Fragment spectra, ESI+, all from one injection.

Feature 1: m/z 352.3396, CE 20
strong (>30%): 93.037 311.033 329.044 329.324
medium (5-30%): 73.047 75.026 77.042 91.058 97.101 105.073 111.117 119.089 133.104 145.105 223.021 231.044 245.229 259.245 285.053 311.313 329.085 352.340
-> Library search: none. Formula: undetermined. Small ions: 111.117 C8H15+, 97.101 C7H13+.

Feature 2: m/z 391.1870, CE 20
strong (>30%): 391.187 [precursor]
medium (5-30%): 149.024 [C8H5O3+] 373.177 [C20H25N2O5+ loss of H2O]
weak (<5%): 71.086 [C5H11+] 129.906 167.034 [C8H7O4+] 176.071 [C10H10NO2+] 178.227 215.819 216.123 [C10H18NO4+] 227.012 238.242 259.093 [C10H15N2O6+] 269.992 270.019 287.986 288.989 330.939 331.011 331.936 355.167 [C20H23N2O4+ loss of 2 H2O] 371.920
-> Best ion formula, uncertain: C20H27N2O6+. (p = 0.80).

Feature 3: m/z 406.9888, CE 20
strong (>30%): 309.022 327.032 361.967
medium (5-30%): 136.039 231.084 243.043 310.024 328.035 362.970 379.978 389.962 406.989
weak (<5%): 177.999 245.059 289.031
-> Reads as iron adduct ion (FeC16H15O7S+). (p = 0.58).

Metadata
Species named by the depositors: Homo sapiens
Data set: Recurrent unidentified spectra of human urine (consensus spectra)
